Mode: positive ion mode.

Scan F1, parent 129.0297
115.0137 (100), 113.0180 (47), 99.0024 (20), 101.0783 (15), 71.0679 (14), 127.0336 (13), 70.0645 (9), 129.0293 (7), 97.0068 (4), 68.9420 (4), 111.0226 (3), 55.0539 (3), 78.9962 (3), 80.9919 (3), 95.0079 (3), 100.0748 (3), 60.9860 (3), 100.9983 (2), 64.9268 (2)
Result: Probably not a sample metabolite as such: magnesium adduct ion, MgC6H5N2+. It comes off at 957 s.

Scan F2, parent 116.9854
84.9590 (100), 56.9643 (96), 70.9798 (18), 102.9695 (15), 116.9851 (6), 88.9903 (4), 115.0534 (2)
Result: Reads as inorganic or metal-containing ion. It comes off at 958 s.

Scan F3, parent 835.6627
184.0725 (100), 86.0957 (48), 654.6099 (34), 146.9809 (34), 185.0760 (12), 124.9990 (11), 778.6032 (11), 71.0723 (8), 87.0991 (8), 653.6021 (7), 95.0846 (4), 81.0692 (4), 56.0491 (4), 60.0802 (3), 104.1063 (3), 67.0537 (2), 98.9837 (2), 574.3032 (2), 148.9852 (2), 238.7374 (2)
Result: Ion formula probably C47H93N2NaO6P+. It comes off at 959 s.
Peak assignments: 86.0957: C5H12N+; 95.0846: C7H11+; 146.9809: C2H5NaO4P+; 654.6099: C42H81NNaO2+; 778.6032: C44H86NNaO6P+

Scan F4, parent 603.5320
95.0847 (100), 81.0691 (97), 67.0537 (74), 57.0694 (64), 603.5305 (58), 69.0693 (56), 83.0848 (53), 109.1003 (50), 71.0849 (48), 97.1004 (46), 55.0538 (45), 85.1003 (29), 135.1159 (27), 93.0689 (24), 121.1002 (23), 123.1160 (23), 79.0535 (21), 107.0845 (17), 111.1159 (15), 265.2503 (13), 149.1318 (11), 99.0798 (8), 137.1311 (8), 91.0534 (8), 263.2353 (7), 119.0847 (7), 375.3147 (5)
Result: C39H71O4+; most likely C39H72O5 as [M+H-H2O]+. No structure assigned. Likely class: Glycerolipids. It comes off at 959 s.
Peak assignments: 55.0538: C4H7+; 57.0694: C4H9+; 67.0537: C5H7+; 69.0693: C5H9+; 71.0849: C5H11+; 79.0535: C6H7+; 81.0691: C6H9+; 83.0848: C6H11+; 85.1003: C6H13+; 91.0534: C7H7+; 93.0689: C7H9+; 95.0847: C7H11+; 97.1004: C7H13+; 99.0798: C6H11O+; 107.0845: C8H11+; 109.1003: C8H13+; 111.1159: C8H15+; 119.0847: C9H11+; 121.1002: C9H13+; 123.1160: C9H15+; 135.1159: C10H15+; 137.1311: C10H17+; 149.1318: C11H17+; 263.2353: C18H31O+; 265.2503: C18H33O+; 603.5305: C39H71O4+ (precursor)

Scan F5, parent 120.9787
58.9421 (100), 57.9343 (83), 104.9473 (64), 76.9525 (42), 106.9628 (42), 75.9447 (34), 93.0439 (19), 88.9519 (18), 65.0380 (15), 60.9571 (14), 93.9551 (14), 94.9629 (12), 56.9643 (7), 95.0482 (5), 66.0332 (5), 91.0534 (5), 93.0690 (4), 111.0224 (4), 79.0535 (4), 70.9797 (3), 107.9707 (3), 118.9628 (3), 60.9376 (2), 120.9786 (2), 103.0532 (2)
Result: Reads as inorganic or metal-containing ion. It comes off at 960 s.

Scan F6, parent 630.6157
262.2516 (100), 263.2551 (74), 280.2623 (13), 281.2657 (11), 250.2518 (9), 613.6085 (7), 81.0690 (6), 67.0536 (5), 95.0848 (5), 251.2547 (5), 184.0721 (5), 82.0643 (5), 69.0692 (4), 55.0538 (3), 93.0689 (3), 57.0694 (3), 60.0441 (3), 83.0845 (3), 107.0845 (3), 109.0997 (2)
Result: Likely the lipid Cer 42:2;O2 (C42H81NO3, [M+H-H2O]+). It comes off at 961 s.
Peak assignments: 67.0536: C5H7+; 69.0692: C5H9+; 81.0690: C6H9+; 82.0643: C5H8N+; 95.0848: C7H11+; 250.2518: C17H32N+; 262.2516: C18H32N+; 280.2623: C18H34NO+

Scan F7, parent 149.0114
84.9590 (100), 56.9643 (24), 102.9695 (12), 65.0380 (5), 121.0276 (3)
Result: Probably not a sample metabolite as such: calcium adduct ion, CaC3H9O4+. It comes off at 962 s.

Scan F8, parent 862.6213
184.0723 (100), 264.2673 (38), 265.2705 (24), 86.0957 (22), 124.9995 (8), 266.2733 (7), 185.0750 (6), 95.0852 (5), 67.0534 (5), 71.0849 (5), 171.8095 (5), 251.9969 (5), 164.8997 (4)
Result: Low-mass fragments fit 95.0852 C7H11+, 86.0957 C5H12N+, 67.0534 C5H7+. It comes off at 962 s.

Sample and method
Species: Homo sapiens
Instrument: Orbitrap Fusion Lumos
Study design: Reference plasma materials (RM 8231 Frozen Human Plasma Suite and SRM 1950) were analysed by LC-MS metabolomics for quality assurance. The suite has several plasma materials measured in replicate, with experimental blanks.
Material: plasma (NIST RM 8231 suite)
Group: suite 2 material B
Extract: cold ethanol protein precipitation
Method: C18 HSS T3, positive mode
Title: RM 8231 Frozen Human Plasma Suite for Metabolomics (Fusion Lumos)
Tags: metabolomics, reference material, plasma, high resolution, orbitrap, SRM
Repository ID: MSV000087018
